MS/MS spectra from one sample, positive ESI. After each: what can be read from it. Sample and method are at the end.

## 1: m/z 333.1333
- MAIN PEAKS (>25%): 157.101 [C12H13+]; 171.117 [C13H15+]; 173.096 [C12H13O+]; 185.097 [C13H13O+]; 199.111; 213.091 [C14H13O2+]; 215.106; 227.107 [C15H15O2+]; 241.122; 259.134 [C16H19O3+]; 269.119 [C17H17O3+]; 287.129 [C17H19O4+]; 315.126; 333.136 [C18H21O6+ precursor]
Assignment: Likely formula C18H20O6 ([M+H]+, ion C18H21O6+). It comes off at 3.6 min.

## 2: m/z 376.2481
- MAIN PEAKS (>25%): 74.097 [C4H12N+]; 164.107 [C10H14NO+]; 376.249 [C22H34NO4+ precursor]
- OTHER PEAKS (<25%): 79.055 [C6H7+]; 81.070 [C6H9+]; 93.070 [C7H9+]; 97.065 [C6H9O+]; 107.086 [C8H11+]; 109.101 [C8H13+]; 135.080 [C9H11O+]; 136.112 [C9H14N+]; 149.096 [C10H13O+]; 182.118 [C10H16NO2+]; 334.236
Assignment: The ion is C22H34NO4+. A better scan would help confirm this. It comes off at 4.0 min.

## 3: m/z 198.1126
- MAIN PEAKS (>25%): 124.076 [C7H10NO+]; 198.112 [C10H16NO3+ precursor]
- OTHER PEAKS (<25%): 95.086; 110.060; 138.091 [C8H12NO+]; 149.060; 152.107 [C9H14NO+]; 166.086 [C9H12NO2+]
Assignment: Likely formula C10H15NO3 ([M+H]+, ion C10H16NO3+). It comes off at 4.2 min.

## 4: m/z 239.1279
- MAIN PEAKS (>25%): 85.029 [C4H5O2+]; 109.102 [C8H13+]; 119.086 [C9H11+]; 123.081 [C8H11O+]; 133.101 [C10H13+]; 137.096 [C9H13O+]; 161.096 [C11H13O+]; 175.112 [C12H15O+]; 179.107 [C11H15O2+]; 193.122; 203.107 [C13H15O2+]; 221.117
- OTHER PEAKS (<25%): 83.050 [C5H7O+]; 137.060 [C8H9O2+]
Assignment: Likely formula C13H18O4 ([M+H]+, ion C13H19O4+). It comes off at 4.4 min.

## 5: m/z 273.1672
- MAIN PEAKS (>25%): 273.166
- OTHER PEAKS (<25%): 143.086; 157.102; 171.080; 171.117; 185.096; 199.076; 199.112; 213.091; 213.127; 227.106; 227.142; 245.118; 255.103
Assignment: Fragments with one fitting formula: 157.102 C12H13+, 143.086 C11H11+. No formula scored well. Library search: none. It comes off at 3.8 min.

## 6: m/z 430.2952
- MAIN PEAKS (>25%): 74.097 [C4H12N+]; 430.296 [C26H40NO4+ precursor]
- OTHER PEAKS (<25%): 57.071 [C4H9+]; 93.070; 110.097 [C7H12N+]; 119.086; 126.128; 137.095; 163.076; 181.086 [C10H13O3+]; 218.829; 232.170 [C15H22NO+]; 250.180 [C15H24NO2+]; 349.127
Assignment: Ion formula probably C26H40NO4+. It comes off at 4.6 min.

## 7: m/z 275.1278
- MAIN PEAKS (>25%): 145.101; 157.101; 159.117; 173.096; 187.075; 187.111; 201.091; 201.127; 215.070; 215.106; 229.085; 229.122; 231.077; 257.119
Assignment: Losses from the precursor: H2O to 257.119, C2H4O2 to 215.106, C2H2O3 to 201.127. Fragments with one fitting formula: 159.117 C12H15+, 157.101 C12H13+, 145.101 C11H13+. No formula scored well. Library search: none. It comes off at 4.0 min.

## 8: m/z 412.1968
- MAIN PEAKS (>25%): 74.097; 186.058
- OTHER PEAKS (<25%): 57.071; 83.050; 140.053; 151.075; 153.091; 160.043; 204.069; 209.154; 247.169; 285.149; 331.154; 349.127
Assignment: Fragments with one fitting formula: 83.050 C5H7O+, 74.097 C4H12N+. No formula scored well. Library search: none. It comes off at 4.4 min.

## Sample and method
Source given for the study: environmental samples
MS platform: Q Exactive HF
Preparation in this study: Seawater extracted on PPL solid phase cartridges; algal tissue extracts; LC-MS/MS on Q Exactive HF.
Water position: Benthos
Extract: PPL solid phase extraction
Setting: kelp forest site 2
Material: seawater dissolved organic matter
Project: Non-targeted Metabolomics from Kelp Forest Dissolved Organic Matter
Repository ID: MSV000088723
